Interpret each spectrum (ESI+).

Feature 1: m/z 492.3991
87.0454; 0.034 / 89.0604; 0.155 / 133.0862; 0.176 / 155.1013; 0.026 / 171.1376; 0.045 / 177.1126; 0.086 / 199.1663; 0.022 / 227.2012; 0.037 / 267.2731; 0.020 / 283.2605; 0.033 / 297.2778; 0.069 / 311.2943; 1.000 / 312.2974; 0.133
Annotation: Ion formula probably C27H55O7+. The selected precursor is its M+1 isotope peak. RT = 474 s

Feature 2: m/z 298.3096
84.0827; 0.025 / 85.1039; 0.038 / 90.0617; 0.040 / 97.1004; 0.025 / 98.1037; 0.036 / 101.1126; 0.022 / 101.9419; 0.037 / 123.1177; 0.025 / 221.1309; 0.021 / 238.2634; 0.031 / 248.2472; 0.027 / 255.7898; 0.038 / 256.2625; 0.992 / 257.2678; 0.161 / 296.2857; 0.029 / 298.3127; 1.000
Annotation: Candidate ion formulas, none certain: C19H40NO+ 0.39. Mass differences fit C3H6 to 256.2625. RT = 475 s

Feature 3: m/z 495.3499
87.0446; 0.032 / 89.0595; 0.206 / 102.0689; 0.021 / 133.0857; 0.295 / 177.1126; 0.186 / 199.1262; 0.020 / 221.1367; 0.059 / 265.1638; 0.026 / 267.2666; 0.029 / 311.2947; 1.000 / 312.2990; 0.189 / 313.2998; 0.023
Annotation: Ion formula probably C32H47O4+. This scan alone may not settle the call. RT = 475 s

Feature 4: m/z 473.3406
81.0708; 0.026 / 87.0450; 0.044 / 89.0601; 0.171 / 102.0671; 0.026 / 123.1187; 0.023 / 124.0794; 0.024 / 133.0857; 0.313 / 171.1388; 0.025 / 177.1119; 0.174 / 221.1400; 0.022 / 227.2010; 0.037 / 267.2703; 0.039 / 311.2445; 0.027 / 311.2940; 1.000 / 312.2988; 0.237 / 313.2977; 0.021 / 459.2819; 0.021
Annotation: Ion formula probably C28H45N2O4+. This scan alone may not settle the call. RT = 476 s

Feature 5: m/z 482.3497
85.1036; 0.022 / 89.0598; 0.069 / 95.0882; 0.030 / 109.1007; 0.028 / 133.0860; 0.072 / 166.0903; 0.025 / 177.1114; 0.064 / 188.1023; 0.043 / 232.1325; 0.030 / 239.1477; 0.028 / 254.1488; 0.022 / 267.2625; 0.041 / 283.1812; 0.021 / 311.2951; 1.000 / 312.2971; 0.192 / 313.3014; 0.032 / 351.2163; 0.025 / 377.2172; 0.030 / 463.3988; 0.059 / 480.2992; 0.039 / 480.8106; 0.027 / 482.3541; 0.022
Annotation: Candidate ion formulas, none certain: C27H48NO6+ 0.09. Low-mass fragments fit 89.0598 C4H9O2+. RT = 476 s

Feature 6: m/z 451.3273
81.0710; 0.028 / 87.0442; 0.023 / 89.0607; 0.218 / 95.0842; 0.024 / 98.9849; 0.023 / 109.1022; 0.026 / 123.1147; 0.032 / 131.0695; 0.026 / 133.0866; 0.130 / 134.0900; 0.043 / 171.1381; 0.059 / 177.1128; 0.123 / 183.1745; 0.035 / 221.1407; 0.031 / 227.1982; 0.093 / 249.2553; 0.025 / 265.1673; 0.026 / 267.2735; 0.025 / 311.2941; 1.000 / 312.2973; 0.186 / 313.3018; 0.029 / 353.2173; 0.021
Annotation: Low-mass fragments fit 171.1381 C10H19O2+. RT = 477 s

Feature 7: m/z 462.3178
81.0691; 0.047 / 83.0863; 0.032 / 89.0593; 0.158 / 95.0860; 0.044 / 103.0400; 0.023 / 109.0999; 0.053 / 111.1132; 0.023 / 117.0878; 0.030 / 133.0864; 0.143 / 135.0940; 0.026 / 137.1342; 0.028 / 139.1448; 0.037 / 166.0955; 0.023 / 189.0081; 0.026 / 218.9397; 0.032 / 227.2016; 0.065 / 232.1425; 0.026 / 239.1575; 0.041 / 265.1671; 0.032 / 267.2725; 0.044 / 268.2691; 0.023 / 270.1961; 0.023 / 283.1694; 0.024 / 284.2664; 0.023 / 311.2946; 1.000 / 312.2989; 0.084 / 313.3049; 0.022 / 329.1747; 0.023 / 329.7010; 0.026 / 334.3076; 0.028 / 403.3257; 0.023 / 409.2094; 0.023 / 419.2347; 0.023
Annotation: Ion formula probably C27H44NO5+. This scan alone may not settle the call. RT = 477 s.
Structure candidates for C27H40O5 [M+NH4]+, most likely first: CC1CCC2(OC1)OC1CC3C4CCC5CC(O)CCC5(C)C4C(=O)C(=O)C3(C)C1C2C, p=0.10; CC1COC2(OC3CC4C5CCC6CC(O)CCC6(C)C5CC(=O)C4(C)C3C2C)C(=O)C1, p=0.07; Nummularogenin, CC1CCC2(OC1)OC1CC3C4CCC5CC(O)C(=O)CC5(C)C4CC(=O)C3(C)C1C2C, p=0.06; none of these, p=0.77

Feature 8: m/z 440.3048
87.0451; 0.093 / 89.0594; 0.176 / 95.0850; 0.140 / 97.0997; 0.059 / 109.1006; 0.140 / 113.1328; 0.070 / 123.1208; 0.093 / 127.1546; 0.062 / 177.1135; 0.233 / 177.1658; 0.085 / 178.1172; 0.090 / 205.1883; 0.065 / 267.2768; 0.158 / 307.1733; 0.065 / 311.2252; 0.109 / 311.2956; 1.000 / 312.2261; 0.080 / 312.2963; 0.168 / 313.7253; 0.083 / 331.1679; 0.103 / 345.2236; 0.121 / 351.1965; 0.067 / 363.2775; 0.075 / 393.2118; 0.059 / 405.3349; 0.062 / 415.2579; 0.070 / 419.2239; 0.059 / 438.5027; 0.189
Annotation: Low-mass fragments fit 113.1328 C8H17+, 109.1006 C8H13+, 95.0850 C7H11+, 89.0594 C4H9O2+. RT = 479 s

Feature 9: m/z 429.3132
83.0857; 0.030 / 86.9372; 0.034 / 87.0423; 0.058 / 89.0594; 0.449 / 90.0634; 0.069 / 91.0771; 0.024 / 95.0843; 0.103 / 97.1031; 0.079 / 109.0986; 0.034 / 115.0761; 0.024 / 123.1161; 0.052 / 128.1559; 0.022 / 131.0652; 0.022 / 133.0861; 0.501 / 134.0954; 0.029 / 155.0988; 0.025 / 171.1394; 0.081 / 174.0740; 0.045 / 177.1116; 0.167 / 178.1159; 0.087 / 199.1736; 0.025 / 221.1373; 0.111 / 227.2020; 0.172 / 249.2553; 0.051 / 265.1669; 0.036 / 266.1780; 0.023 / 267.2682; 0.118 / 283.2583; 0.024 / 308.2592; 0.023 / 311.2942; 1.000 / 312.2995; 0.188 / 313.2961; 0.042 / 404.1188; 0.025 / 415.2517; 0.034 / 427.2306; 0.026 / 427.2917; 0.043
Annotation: Low-mass fragments fit 123.1161 C9H15+, 89.0594 C4H9O2+. RT = 479 s

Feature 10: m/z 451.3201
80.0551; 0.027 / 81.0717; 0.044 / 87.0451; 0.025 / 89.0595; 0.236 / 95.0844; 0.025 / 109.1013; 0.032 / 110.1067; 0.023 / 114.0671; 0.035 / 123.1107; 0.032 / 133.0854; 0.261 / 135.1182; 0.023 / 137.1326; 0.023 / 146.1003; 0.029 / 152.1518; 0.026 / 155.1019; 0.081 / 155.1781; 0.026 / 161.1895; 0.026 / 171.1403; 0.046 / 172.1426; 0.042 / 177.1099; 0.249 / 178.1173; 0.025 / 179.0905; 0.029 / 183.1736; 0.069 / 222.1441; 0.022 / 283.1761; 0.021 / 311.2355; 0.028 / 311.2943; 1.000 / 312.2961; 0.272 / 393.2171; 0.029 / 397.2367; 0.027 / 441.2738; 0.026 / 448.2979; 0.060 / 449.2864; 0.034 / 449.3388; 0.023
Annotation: Ion formula probably C28H44NaO3+. Another ion of the same compound would help confirm this. RT = 479 s

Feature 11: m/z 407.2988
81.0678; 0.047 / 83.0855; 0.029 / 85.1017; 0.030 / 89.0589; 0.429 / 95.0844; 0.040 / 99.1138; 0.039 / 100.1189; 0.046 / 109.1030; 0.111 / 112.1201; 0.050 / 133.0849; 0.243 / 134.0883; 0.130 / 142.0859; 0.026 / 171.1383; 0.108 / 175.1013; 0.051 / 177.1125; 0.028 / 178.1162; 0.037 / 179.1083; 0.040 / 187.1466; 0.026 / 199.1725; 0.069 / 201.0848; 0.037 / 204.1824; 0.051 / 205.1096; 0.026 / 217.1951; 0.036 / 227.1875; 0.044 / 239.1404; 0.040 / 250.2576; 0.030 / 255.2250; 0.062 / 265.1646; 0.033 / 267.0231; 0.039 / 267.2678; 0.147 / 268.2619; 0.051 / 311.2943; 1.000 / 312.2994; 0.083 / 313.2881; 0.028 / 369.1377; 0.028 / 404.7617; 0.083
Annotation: Ion formula probably C21H43O7+. This scan alone may not settle the call. RT = 480 s

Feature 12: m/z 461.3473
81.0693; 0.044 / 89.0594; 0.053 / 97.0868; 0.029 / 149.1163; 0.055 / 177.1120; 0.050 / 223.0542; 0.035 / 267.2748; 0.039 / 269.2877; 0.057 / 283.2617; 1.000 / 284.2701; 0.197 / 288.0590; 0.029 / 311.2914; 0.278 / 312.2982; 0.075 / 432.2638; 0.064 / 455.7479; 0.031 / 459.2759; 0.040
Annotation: [M+H]+ of C25H48O7; a weak lead is CCCCCCCCCCCCCCCC(=O)OCCOCCOCCOCCC(=O)O or something close to it. RT = 480 s.
Structure candidates for C25H48O7 [M+H]+, most likely first: CCCCCCCCCCCCCCCC(=O)OCCOCCOCCOCCC(=O)O, p=0.59; CCCCCCCCCCCCCCCC(=O)OCCOCCOCCOCC(=O)OC, p=0.04; none of these, p=0.37

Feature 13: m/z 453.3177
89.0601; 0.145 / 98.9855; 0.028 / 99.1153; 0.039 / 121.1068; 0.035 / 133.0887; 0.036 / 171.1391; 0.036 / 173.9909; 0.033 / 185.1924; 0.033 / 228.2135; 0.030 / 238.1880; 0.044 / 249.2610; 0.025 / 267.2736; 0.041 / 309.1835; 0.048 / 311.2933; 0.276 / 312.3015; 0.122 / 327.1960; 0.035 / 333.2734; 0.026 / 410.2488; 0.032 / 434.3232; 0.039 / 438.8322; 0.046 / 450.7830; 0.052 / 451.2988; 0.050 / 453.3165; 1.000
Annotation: [M+Na]+ of C24H46O6; a weak lead is Sorbitan stearate, CCCCCCCCCCCCCCCCCC(=O)OCC(O)C1OCC(O)C1O or something close to it. RT = 481 s

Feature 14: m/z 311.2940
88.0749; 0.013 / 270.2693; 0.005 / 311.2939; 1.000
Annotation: Ion formula C20H39O2+; adduct and structure open. This scan alone may not settle the call. RT = 483 s

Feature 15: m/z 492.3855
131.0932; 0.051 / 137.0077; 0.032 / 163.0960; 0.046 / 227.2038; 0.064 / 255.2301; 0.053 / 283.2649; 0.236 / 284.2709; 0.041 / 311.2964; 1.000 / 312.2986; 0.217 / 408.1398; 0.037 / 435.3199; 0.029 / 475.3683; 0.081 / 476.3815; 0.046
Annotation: Ion formula C26H54NO7+; adduct and structure open. RT = 484 s

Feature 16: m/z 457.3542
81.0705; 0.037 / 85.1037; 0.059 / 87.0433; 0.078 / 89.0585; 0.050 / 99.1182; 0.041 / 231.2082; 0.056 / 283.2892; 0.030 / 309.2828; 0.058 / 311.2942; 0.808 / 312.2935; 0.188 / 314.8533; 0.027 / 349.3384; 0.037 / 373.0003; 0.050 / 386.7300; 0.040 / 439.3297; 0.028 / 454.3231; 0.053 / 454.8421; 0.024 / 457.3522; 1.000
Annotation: Ion formula probably C26H49O6+. This scan alone may not settle the call. RT = 485 s

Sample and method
Source: Homo sapiens
MS platform: maXis
Study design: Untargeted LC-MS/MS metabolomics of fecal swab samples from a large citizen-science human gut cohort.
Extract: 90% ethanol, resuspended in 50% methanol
Material: feces
Title: AmericanGut3K dataset
Tags: Fecal
